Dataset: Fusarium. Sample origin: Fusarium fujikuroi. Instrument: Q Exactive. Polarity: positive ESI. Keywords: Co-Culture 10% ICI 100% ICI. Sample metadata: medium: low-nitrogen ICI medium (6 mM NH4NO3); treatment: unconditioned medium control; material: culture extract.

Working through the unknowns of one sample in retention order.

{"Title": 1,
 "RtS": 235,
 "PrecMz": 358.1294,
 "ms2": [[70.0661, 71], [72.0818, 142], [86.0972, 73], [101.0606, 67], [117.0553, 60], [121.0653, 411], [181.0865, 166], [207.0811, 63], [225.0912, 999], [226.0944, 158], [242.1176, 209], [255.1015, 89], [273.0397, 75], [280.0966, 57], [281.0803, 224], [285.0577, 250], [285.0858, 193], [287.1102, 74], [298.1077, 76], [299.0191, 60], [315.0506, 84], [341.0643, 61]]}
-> Formula candidates: C19H20NO6+ 0.40. Fragments with one fitting formula: 121.0653 C8H9O+, 117.0553 C5H9O3+, 101.0606 C5H9O2+, 86.0972 C5H12N+, 70.0661 C4H8N+.

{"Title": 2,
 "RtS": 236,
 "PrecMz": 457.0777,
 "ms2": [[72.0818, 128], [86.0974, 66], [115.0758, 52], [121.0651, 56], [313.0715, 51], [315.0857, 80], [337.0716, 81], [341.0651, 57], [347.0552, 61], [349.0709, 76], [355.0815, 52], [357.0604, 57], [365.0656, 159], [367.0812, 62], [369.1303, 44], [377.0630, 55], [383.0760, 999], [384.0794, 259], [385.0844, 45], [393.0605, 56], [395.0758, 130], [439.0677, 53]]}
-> Fragments with one fitting formula: 121.0651 C8H9O+, 115.0758 C6H11O2+, 86.0974 C5H12N+, 72.0818 C4H10N+.

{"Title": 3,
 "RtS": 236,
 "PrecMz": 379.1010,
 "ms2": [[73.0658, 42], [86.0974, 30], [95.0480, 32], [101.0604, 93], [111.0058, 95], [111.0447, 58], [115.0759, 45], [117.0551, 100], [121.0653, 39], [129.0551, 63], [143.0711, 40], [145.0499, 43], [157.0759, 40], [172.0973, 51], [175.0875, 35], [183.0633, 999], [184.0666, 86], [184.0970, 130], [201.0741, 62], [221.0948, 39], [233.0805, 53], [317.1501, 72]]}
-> Fragments with one fitting formula: 129.0551 C6H9O3+, 117.0551 C5H9O3+, 111.0447 C6H7O2+, 101.0604 C5H9O2+.

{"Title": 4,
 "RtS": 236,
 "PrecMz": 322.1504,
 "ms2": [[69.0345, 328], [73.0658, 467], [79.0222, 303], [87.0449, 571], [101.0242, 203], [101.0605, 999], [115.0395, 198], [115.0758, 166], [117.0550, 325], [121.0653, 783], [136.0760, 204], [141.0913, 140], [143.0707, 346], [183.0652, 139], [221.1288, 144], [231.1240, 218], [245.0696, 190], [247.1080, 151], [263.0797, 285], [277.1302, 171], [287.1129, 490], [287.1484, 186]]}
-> Formula candidates: C13H24NO8+ 0.26. Neutral losses: CH3NO to 277.1302. Fragments with one fitting formula: 143.0707 C7H11O3+, 141.0913 C8H13O2+, 121.0653 C8H9O+, 117.0550 C5H9O3+, 115.0758 C6H11O2+, 115.0395 C5H7O3+, 101.0605 C5H9O2+, 101.0242 C4H5O3+, 87.0449 C4H7O2+, 73.0658 C4H9O+.

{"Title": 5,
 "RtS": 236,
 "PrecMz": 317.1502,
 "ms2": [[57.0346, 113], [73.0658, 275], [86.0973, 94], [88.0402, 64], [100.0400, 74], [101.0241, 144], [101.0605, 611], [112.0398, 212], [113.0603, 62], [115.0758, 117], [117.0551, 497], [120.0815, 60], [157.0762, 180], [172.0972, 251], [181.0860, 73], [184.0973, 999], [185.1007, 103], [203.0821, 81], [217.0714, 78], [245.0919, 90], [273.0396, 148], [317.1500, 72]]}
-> Formula candidates: C17H21N2O4+ 0.22. Fragments with one fitting formula: 157.0762 C10H9N2+, 120.0815 C8H10N+, 117.0551 C5H9O3+, 115.0758 C6H11O2+, 113.0603 C6H9O2+, 112.0398 C5H6NO2+, 101.0605 C5H9O2+, 101.0241 C4H5O3+, 100.0400 C4H6NO2+, 88.0402 C3H6NO2+, 86.0973 C5H12N+, 73.0658 C4H9O+.

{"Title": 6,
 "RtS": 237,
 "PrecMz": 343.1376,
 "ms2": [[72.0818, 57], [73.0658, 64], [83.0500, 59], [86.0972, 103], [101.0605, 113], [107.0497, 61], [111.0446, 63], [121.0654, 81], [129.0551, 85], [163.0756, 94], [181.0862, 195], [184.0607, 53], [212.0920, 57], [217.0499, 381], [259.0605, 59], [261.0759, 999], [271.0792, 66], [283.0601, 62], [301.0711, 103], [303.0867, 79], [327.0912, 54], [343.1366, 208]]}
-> Neutral losses: C6H10O5 to 181.0862. Fragments with one fitting formula: 129.0551 C6H9O3+, 121.0654 C8H9O+, 111.0446 C6H7O2+, 107.0497 C7H7O+, 101.0605 C5H9O2+, 86.0972 C5H12N+, 83.0500 C5H7O+, 73.0658 C4H9O+.

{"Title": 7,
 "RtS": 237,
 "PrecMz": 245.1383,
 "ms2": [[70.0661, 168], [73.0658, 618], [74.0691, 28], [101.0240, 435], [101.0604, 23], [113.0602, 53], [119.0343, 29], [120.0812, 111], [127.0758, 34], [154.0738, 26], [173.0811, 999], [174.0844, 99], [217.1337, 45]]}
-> Fragments with one fitting formula: 120.0812 C8H10N+, 113.0602 C6H9O2+, 101.0240 C4H5O3+, 73.0658 C4H9O+, 70.0661 C4H8N+.

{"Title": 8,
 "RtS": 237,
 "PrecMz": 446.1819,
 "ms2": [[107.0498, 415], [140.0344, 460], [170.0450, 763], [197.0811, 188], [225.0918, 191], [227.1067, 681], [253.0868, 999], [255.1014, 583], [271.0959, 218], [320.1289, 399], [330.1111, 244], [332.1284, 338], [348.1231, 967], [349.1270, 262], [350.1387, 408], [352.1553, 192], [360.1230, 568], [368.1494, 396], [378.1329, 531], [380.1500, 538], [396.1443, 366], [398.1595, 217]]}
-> Reads as calcium adduct ion (CaC17H32N3O8+).

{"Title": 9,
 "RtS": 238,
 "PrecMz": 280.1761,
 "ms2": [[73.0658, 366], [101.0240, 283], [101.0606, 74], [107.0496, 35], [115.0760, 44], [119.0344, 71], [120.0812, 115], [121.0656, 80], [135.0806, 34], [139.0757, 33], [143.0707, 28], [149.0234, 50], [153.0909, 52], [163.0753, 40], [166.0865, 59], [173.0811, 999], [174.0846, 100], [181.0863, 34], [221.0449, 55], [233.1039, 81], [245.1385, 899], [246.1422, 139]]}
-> Formula candidates: C12H26NO6+ 0.31. Fragments with one fitting formula: 101.0606 C5H9O2+, 73.0658 C4H9O+.

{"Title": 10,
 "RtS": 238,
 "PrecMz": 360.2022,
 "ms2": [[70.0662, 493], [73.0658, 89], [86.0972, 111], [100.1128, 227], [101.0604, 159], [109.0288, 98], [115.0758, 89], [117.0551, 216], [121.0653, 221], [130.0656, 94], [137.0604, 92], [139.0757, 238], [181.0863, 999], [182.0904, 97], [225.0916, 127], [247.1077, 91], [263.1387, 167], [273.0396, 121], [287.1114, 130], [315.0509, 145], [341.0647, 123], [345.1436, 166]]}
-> Fragments with one fitting formula: 130.0656 C9H8N+, 121.0653 C8H9O+, 117.0551 C5H9O3+, 115.0758 C6H11O2+, 109.0288 C6H5O2+, 101.0604 C5H9O2+, 100.1128 C6H14N+, 86.0972 C5H12N+, 73.0658 C4H9O+.

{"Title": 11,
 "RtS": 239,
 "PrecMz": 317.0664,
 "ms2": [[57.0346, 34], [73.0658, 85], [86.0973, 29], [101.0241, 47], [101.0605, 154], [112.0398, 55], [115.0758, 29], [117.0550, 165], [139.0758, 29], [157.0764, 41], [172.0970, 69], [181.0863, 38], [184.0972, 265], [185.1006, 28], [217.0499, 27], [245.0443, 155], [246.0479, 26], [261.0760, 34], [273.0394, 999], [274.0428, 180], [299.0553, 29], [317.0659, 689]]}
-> Tentative composition C16H13O7+.
Peak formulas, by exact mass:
317.0659 = C16H13O7+ precursor
273.0394 = C14H9O6+ (loss of C2H4O)
245.0443 = C13H9O5+ (loss of C3H4O2)
101.0241 = C4H5O3+

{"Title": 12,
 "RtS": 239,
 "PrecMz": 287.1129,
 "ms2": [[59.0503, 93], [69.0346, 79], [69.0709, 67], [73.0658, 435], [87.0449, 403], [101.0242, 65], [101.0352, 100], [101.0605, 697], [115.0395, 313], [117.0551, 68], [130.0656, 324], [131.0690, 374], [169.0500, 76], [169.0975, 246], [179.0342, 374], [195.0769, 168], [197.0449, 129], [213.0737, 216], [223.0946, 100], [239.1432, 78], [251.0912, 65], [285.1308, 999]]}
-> Tentative composition C13H19O7+. A better scan would help confirm this.

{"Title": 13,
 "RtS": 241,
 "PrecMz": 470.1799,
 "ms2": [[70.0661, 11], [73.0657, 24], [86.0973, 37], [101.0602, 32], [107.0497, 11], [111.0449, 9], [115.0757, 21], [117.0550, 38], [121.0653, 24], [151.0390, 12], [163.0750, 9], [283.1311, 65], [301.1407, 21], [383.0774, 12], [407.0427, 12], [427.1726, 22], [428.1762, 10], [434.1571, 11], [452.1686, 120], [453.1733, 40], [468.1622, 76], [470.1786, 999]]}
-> Tentative composition C23H29NNaO8+. Another ion of the same compound would help confirm this.
Peak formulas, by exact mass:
470.1786 = C23H29NNaO8+ precursor
452.1686 = C23H27NNaO7+ (loss of H2O)
427.1726 = C22H28NaO7+ (loss of HNCO)
301.1407 = C16H22NaO4+ (loss of C7H7NO4)
283.1311 = C16H20NaO3+ (loss of C7H9NO5)
163.0750 = C10H11O2+
151.0390 = C8H7O3+
121.0653 = C8H9O+
117.0550 = C5H9O3+
115.0757 = C6H11O2+
111.0449 = C6H7O2+
107.0497 = C7H7O+
101.0602 = C5H9O2+
86.0973 = C5H12N+
73.0657 = C4H9O+
70.0661 = C4H8N+

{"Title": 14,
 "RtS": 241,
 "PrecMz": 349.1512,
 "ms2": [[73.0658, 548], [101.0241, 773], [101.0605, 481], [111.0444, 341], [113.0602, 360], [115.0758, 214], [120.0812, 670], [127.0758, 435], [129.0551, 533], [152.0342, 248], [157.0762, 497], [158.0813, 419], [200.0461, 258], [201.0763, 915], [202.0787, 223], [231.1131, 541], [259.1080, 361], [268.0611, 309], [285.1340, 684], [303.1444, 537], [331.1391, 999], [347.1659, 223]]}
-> Fragments with one fitting formula: 157.0762 C10H9N2+, 129.0551 C6H9O3+, 127.0758 C7H11O2+, 120.0812 C8H10N+, 115.0758 C6H11O2+, 113.0602 C6H9O2+, 111.0444 C6H7O2+, 101.0605 C5H9O2+, 101.0241 C4H5O3+.

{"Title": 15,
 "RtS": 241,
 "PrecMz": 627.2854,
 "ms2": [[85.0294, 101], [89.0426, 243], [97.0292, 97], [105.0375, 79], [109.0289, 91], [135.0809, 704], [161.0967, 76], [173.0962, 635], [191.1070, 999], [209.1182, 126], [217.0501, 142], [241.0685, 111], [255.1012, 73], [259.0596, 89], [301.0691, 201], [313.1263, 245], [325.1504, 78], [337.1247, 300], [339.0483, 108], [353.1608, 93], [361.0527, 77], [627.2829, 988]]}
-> Fragments with one fitting formula: 135.0809 C9H11O+, 109.0289 C6H5O2+, 97.0292 C5H5O2+, 85.0294 C4H5O2+.
